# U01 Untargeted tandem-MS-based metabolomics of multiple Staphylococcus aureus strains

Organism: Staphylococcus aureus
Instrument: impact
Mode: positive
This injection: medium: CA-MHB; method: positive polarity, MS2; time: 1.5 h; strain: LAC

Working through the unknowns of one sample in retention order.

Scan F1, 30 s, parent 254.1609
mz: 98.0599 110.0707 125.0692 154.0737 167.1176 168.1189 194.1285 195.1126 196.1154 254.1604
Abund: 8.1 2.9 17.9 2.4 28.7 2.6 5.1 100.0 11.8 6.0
assignment: [C5H8NO+] - [C6H9N2O+] - [C9H15N2O+ (C2H5N3O lost)] - [C10H16N3O+ (CH4N2O lost)] [C10H15N2O2+ (CH5N3 lost)] - [C11H20N5O2+ precursor]
Call: [M+H]+ of C11H19N5O2; a weak lead is Verpacamide A, NC(N)=NCCCC1NC(=O)C2CCCN2C1=O or something close to it. Likely class: Carboxylic acids and derivatives. (p = 0.58).
Possible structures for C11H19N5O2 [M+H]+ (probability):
  0.58 Verpacamide A, NC(N)=NCCCC1NC(=O)C2CCCN2C1=O
  0.42 something else

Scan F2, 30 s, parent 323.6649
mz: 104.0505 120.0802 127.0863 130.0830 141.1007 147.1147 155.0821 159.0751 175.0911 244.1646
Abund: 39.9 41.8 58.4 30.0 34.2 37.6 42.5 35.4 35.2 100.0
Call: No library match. No formula scored well. Fragments with one fitting formula: 120.0802 C8H10N+. Possible markers: 120.0802 (phenylalanine immonium).

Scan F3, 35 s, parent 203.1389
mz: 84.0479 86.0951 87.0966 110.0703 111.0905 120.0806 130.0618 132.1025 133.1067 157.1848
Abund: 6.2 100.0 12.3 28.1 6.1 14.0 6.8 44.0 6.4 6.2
assignment: - [C5H12N+] - - [C6H11N2+ (C3H8O3 lost)] [C8H10N+ (CH9NO3 lost)] - - - -
Call: Ion C9H19N2O3+, likely [M+H]+ of C9H18N2O3; structure open. Likely class: Carboxylic acids and derivatives. A better scan would help confirm this. (p = 0.88).
Possible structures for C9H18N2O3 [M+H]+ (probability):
  0.13 H-Beta-Ala-Leu-OH, CC(C)CC(NC(=O)CCN)C(=O)O
  0.13 Ala-Ile, CCC(C)C(NC(=O)C(C)N)C(=O)O
  0.12 Ala-Leu, CC(C)CC(NC(=O)C(C)N)C(=O)O
  0.62 something else

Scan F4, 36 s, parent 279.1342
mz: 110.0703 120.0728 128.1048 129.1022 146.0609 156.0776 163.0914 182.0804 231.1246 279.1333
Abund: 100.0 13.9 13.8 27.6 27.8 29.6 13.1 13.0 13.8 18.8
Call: Ion formula C14H19N2O4+; adduct and structure open. A better scan would help confirm this.

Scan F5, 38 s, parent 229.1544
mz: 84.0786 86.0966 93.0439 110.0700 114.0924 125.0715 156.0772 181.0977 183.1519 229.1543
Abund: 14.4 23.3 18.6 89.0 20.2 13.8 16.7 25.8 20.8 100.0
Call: Ion formula C11H21N2O3+; adduct and structure open. A better scan would help confirm this.

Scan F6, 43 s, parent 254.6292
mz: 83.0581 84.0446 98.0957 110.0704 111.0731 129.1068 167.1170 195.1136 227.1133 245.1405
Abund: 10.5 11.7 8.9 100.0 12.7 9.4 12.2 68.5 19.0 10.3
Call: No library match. No formula scored well.

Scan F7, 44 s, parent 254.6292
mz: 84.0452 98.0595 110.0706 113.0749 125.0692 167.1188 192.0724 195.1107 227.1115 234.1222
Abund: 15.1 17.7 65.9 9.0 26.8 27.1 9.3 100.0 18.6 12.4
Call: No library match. No formula scored well.

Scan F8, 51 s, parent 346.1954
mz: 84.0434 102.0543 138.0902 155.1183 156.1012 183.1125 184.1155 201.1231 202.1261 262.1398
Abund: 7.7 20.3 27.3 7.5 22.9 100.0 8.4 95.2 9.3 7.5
assignment: [C4H6NO+] [C4H8NO2+] [C8H12NO+] - [C8H14NO2+] [C9H15N2O2+] - [C9H17N2O3+] - -
Call: Ion C15H28N3O6+, likely [M+H]+ of C15H27N3O6; structure open. (p = 0.85).
Possible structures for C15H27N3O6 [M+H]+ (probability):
  0.47 Glu-Val-Val, CC(C)C(NC(=O)C(NC(=O)C(N)CCC(=O)O)C(C)C)C(=O)O
  0.53 something else

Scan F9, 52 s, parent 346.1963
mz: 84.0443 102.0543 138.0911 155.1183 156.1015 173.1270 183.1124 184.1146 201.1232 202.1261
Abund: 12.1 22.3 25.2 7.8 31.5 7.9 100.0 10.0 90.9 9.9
assignment: [C4H6NO+] [C4H8NO2+] [C8H12NO+] - [C8H14NO2+] [C8H17N2O2+] [C9H15N2O2+] - [C9H17N2O3+] -
Call: Ion C15H28N3O6+, likely [M+H]+ of C15H27N3O6; structure open. (p = 0.85).
Possible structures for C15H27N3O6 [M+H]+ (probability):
  0.47 Glu-Val-Val, CC(C)C(NC(=O)C(NC(=O)C(N)CCC(=O)O)C(C)C)C(=O)O
  0.53 something else

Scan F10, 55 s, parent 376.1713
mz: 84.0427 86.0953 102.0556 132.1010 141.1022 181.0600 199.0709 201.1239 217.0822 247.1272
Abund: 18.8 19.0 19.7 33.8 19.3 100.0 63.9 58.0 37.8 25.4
assignment: [C4H6NO+] [C5H12N+] [C4H8NO2+] [C6H14NO2+] [C7H13N2O+] [C8H9N2O3+] [C8H11N2O4+] - [C8H13N2O5+] [C10H19N2O5+]
Call: [M+H]+ of C15H25N3O8; a weak lead is Glu-Asp-Leu, CC(C)CC(NC(=O)C(CC(=O)O)NC(=O)C(N)CCC(=O)O)C(=O)O or something close to it. Likely class: Polypeptides. (p = 0.50).
Possible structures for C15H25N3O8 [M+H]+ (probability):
  0.18 Glu-Asp-Leu, CC(C)CC(NC(=O)C(CC(=O)O)NC(=O)C(N)CCC(=O)O)C(=O)O
  0.08 Glu-Asp-Ile, CCC(C)C(NC(=O)C(CC(=O)O)NC(=O)C(N)CCC(=O)O)C(=O)O
  0.74 something else

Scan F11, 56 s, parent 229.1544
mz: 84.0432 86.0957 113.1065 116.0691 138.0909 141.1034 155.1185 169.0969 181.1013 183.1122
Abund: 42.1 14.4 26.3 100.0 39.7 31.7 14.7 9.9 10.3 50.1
assignment: [C4H6NO+] [C5H12N+] [C6H13N2+] [C5H10NO2+] [C8H12NO+ (C3H9NO2 lost)] - - [C8H13N2O2+ (C3H8O lost)] - [C9H15N2O2+ (C2H6O lost)]
Call: Ion formula probably C11H21N2O3+. Likely class: Carboxylic acids and derivatives. (p = 0.60)

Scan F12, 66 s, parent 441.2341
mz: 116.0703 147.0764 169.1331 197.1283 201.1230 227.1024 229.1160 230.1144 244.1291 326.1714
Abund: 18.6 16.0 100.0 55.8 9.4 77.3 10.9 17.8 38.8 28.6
assignment: [C5H10NO2+] [C5H11N2O3+] [C9H17N2O+] [C10H17N2O2+] [C9H17N2O3+] [C10H15N2O4+] [C10H17N2O4+] - - -
Call: Ion C20H33N4O7+, likely [M+H]+ of C20H32N4O7; structure open. A better scan would help confirm this. (p = 0.75)

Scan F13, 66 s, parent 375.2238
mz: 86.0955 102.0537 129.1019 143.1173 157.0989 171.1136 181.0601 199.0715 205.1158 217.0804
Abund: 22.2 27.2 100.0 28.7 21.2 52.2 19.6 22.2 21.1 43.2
assignment: [C5H12N+] [C4H8NO2+] [C6H13N2O+] [C7H15N2O+] [C12H13+] - [C8H9N2O3+] [C8H11N2O4+] [C8H17N2O4+] [C8H13N2O5+]
Call: Ion C16H31N4O6+, likely [M+H]+ of C16H30N4O6; structure open. (p = 0.78)

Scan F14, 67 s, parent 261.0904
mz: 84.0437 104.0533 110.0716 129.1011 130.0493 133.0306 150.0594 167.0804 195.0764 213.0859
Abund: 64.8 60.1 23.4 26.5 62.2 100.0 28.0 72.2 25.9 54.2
assignment: [C4H6NO+] [C4H10NS+] - [C6H13N2O+] [C5H8NO3+] [C5H9O2S+] - [C8H11N2O2+ (C2H6O2S lost)] [C9H11N2O3+ (CH6OS lost)] [C9H13N2O4+ (CH4S lost)]
Call: Ion C10H17N2O4S+, likely [M+H]+ of C10H16N2O4S; structure open. Likely class: Carboxylic acids and derivatives. (p = 0.82).
Possible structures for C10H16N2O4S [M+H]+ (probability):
  0.36 PyroGlu-Met, CSCCC(NC(=O)C1CCC(=O)N1)C(=O)O
  0.64 something else

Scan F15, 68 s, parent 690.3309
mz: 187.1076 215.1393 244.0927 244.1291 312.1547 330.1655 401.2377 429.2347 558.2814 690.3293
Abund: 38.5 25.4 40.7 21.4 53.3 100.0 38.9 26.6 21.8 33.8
assignment: [C8H15N2O3+] [C10H19N2O3+] - - - - - - - [C28H48N7O13+ precursor]
Call: Ion C28H48N7O13+, likely [M+H]+ of C28H47N7O13; structure open. (p = 0.81)

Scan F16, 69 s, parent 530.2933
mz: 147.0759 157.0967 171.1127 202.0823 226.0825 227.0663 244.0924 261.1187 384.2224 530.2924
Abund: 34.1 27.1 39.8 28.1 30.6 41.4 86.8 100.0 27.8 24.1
assignment: [C5H11N2O3+] [C7H13N2O2+] [C8H15N2O2+] - - - - [C9H17N4O5+] [C17H30N5O5+] [C22H40N7O8+ precursor]
Call: [M+H]+ of C22H39N7O8; a weak lead is CCC(C)C(N)C(=O)NCC(=O)NC(C(=O)NC(CC(N)=O)C(=O)NC(CCC(N)=O)C(=O)O)C(C)C or something close to it. Likely class: Polypeptides. (p = 0.51).
Possible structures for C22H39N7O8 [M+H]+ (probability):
  0.14 CCC(C)C(N)C(=O)NCC(=O)NC(C(=O)NC(CC(N)=O)C(=O)NC(CCC(N)=O)C(=O)O)C(C)C
  0.03 CC(C)CC(N)C(=O)NCC(=O)NC(C(=O)NC(CC(N)=O)C(=O)NC(CCC(N)=O)C(=O)O)C(C)C (in silico)
  0.83 something else

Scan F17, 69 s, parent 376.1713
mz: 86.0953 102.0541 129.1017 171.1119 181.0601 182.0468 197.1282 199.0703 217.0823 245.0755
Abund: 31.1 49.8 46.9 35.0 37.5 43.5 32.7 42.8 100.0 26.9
assignment: [C5H12N+] [C4H8NO2+] [C6H13N2O+] [C8H15N2O2+] [C8H9N2O3+] - [C10H17N2O2+] [C8H11N2O4+] [C8H13N2O5+] [C9H13N2O6+]
Call: [M+H]+ of C15H25N3O8; a weak lead is Asp-Ile-Glu, CCC(C)C(NC(=O)C(N)CC(=O)O)C(=O)NC(CCC(=O)O)C(=O)O or something close to it. Likely class: Polypeptides. (p = 0.50)

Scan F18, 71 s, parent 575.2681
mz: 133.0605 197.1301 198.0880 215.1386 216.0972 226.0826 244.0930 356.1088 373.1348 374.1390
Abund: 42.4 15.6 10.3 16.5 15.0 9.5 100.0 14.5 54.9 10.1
assignment: [C4H9N2O3+] [C15H17+] - [C10H19N2O3+] [C8H14N3O4+] - - [C14H18N3O8+] [C14H21N4O8+] -
Call: Ion formula probably C23H39N6O11+. (p = 0.67)

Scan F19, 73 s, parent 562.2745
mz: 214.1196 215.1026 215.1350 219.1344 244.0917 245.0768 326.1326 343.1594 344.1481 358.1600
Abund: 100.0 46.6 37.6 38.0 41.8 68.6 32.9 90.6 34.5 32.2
assignment: - [C9H15N2O4+] - - [C9H14N3O5+] [C9H13N2O6+] [C14H20N3O6+] - - -
Call: Ion C23H40N5O11+, likely [M+H]+ of C23H39N5O11; structure open. (p = 0.80)

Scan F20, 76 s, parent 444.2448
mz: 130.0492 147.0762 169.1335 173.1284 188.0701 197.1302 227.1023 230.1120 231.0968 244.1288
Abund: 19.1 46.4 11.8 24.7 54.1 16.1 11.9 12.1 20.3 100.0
assignment: [C5H8NO3+] [C5H11N2O3+] [C9H17N2O+] [C8H17N2O2+] [C11H10NO2+] [C15H17+] [C10H15N2O4+] [C9H16N3O4+] [C9H15N2O5+] -
Call: Ion formula probably C19H34N5O7+. (p = 0.56)

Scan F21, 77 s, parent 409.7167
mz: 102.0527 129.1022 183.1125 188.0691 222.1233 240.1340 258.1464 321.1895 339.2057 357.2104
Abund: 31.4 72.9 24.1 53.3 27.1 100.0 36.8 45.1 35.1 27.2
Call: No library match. No formula scored well. Fragments with one fitting formula: 129.1022 C6H13N2O+.

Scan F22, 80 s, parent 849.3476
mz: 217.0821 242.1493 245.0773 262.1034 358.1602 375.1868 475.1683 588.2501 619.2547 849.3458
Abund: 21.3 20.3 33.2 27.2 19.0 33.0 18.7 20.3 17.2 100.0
assignment: - [C11H20N3O3+] - - - - - - - [C33H53N8O18+ precursor]
Call: Ion formula probably C33H53N8O18+. (p = 0.67)

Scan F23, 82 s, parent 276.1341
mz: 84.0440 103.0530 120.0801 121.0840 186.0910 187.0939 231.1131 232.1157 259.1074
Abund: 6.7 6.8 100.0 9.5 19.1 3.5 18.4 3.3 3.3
assignment: [C4H6NO+] [C8H7+] [C8H10N+] - [C12H12NO+ (C2H6N2O2 lost)] - [C13H15N2O2+ (CH3NO lost)] - -
Call: [M+H]+ of C14H17N3O3; a weak lead is Cyclo(S-Phe-S-Gln), NC(=O)CCC1NC(=O)C(Cc2ccccc2)NC1=O or something close to it. Likely class: Carboxylic acids and derivatives. (p = 0.66).
Possible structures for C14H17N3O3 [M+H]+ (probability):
  0.66 Cyclo(S-Phe-S-Gln), NC(=O)CCC1NC(=O)C(Cc2ccccc2)NC1=O
  0.34 something else

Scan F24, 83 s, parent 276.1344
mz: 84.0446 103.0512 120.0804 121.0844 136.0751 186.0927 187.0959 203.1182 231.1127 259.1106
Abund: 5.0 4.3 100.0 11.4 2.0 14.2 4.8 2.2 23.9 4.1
assignment: [C4H6NO+] - [C8H10N+] - - - - - [C13H15N2O2+ (CH3NO lost)] -
Call: [M+H]+ of C14H17N3O3; a weak lead is Cyclo(S-Phe-S-Gln), NC(=O)CCC1NC(=O)C(Cc2ccccc2)NC1=O or something close to it. Likely class: Carboxylic acids and derivatives. (p = 0.66).
Possible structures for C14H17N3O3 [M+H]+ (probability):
  0.66 Cyclo(S-Phe-S-Gln), NC(=O)CCC1NC(=O)C(Cc2ccccc2)NC1=O
  0.34 something else

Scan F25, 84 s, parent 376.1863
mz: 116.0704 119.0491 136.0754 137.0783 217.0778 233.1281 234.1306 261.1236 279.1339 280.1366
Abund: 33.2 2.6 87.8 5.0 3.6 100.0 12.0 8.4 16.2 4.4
assignment: [C5H10NO2+] - [C8H10NO+] - - [C13H17N2O2+] - - [C14H19N2O4+ (C5H7NO lost)] -
Call: [M+H]+ of C19H25N3O5; a weak lead is Pro-Tyr-Pro, O=C(NC(Cc1ccc(O)cc1)C(=O)N1CCCC1C(=O)O)C1CCCN1 or something close to it. Likely class: Polypeptides. (p = 0.64).
Possible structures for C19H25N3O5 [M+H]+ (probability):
  0.64 Pro-Tyr-Pro, O=C(NC(Cc1ccc(O)cc1)C(=O)N1CCCC1C(=O)O)C1CCCN1
  0.08 Tyr-Pro-Pro, NC(Cc1ccc(O)cc1)C(=O)N1CCCC1C(=O)N1CCCC1C(=O)O
  0.28 something else

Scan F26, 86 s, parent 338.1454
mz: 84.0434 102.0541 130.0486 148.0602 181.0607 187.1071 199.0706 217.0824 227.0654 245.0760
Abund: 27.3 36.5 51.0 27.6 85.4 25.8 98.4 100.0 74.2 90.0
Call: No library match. No formula scored well. Fragments with one fitting formula: 102.0541 C4H8NO2+.

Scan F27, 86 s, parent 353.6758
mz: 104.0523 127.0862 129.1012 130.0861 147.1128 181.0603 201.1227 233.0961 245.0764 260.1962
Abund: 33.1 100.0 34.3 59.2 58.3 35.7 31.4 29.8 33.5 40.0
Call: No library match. No formula scored well.

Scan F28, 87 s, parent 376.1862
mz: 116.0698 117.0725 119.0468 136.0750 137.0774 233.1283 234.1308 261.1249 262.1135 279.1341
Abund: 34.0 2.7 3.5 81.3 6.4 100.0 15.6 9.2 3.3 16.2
assignment: [C5H10NO2+] - - [C8H10NO+] - [C13H17N2O2+] - - - -
Call: [M+H]+ of C19H25N3O5; a weak lead is Pro-Tyr-Pro, O=C(NC(Cc1ccc(O)cc1)C(=O)N1CCCC1C(=O)O)C1CCCN1 or something close to it. Likely class: Polypeptides. (p = 0.64).
Possible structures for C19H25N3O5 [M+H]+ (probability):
  0.64 Pro-Tyr-Pro, O=C(NC(Cc1ccc(O)cc1)C(=O)N1CCCC1C(=O)O)C1CCCN1
  0.08 Tyr-Pro-Pro, NC(Cc1ccc(O)cc1)C(=O)N1CCCC1C(=O)N1CCCC1C(=O)O
  0.28 something else

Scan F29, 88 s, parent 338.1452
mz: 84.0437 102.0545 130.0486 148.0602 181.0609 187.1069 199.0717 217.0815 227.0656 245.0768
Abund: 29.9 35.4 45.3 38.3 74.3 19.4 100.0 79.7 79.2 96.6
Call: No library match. No formula scored well. Fragments with one fitting formula: 102.0545 C4H8NO2+, 84.0437 C4H6NO+. Possible markers: 84.0437 (glutamate or glutamine fragment).

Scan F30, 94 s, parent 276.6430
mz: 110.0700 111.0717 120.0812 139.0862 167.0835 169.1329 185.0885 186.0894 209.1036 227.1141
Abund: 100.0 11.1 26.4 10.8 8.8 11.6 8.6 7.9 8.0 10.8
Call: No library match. No formula scored well.
